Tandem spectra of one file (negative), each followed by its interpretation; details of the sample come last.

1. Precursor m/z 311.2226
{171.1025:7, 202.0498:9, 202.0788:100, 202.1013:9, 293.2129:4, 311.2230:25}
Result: Ion formula probably C18H31O4-. Much of the strong signal is not assigned to this ion. Eluted at 20.4 min. Energy setting: 25.

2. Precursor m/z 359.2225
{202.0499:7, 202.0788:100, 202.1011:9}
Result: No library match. Tentative formulas, best first: C22H31O4-, score 0.29. Eluted at 20.4 min. Energy setting: 25.

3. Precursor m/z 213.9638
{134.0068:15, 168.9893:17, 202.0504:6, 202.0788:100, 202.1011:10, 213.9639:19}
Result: The ion is C7H4NO3S2-. Much of the strong signal is not assigned to this ion. Eluted at 20.5 min. Energy setting: 25.

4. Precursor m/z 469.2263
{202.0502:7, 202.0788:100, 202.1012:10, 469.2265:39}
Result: Probably not a sample metabolite as such: magnesium adduct ion, MgC18H36N3O8Na-. Eluted at 21.0 min. Energy setting: 25.

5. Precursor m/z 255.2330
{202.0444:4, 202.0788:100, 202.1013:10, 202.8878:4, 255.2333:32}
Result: C16H31O2-; most likely C16H32O2 as [M-H]-. No structure assigned. Much of the strong signal is not assigned to this ion. Eluted at 21.1 min. Energy setting: 25.

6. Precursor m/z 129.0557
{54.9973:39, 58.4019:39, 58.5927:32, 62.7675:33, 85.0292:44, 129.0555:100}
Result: The ion is C6H9O3-. This scan alone may not settle the call. Eluted at 21.2 min. Energy setting: 25.

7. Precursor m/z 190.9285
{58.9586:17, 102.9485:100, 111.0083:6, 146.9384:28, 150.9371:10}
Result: Likely inorganic or metal-containing ion. Eluted at 21.3 min. Energy setting: 25.

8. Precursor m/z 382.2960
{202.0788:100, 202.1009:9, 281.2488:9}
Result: Ion formula probably C22H40NO4-. Eluted at 21.7 min. Energy setting: 25.

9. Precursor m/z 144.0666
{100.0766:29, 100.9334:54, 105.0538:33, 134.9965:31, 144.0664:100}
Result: C6H10NO3-; most likely C6H11NO3 as [M-H]-. No structure assigned. Eluted at 21.8 min. Energy setting: 25.

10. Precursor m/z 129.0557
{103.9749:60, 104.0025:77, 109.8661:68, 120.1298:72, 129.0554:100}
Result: The ion is C6H9O3-. Much of the strong signal is not assigned to this ion. Eluted at 22.0 min. Energy setting: 25.

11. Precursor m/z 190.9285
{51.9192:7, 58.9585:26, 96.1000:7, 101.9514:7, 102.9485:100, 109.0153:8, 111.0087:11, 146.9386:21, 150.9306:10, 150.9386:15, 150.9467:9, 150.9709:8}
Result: Likely inorganic or metal-containing ion. Eluted at 22.1 min. Energy setting: 25.

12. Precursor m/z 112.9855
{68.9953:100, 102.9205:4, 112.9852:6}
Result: Likely Trifluoroacetic acid, O=C(O)C(F)(F)F (C2HF3O2, [M-H]-). Likely class: Carboxylic acids and derivatives. Eluted at 22.2 min. Energy setting: 25.
Assigned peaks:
  68.9953 = CF3- (CO2 lost)
  112.9852 = precursor
Candidates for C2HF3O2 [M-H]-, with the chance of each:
  Trifluoroacetic acid, O=C(O)C(F)(F)F: 0.77
  other: 0.23

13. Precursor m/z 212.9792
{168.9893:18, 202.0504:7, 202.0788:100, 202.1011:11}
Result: The ion is C4F7O2-. Much of the strong signal is not assigned to this ion. Eluted at 22.4 min. Energy setting: 25.

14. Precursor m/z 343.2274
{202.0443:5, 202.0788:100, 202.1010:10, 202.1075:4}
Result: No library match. Tentative formulas, best first: C22H31O3-, score 0.38. Eluted at 22.8 min. Energy setting: 25.

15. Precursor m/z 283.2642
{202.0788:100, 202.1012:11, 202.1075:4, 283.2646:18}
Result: C18H35O2-; most likely C18H36O2 as [M-H]-. No structure assigned. Much of the strong signal is not assigned to this ion. Eluted at 23.4 min. Energy setting: 25.

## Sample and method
Organism: Homo sapiens
Acquired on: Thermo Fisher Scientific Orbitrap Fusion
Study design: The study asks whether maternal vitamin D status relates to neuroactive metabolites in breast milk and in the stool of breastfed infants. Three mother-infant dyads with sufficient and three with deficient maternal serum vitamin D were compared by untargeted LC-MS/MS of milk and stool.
Material: infant stool
Extract: methanol
Clinical group: maternal vitamin D sufficient (25-D >45 ng/mL)
This injection: chromatography: Reversed phase; Phenomenex Luna C18 (100 mm x 1 mm, 3-micron, 100 angstrom Pore); vitamin d status: High
Study: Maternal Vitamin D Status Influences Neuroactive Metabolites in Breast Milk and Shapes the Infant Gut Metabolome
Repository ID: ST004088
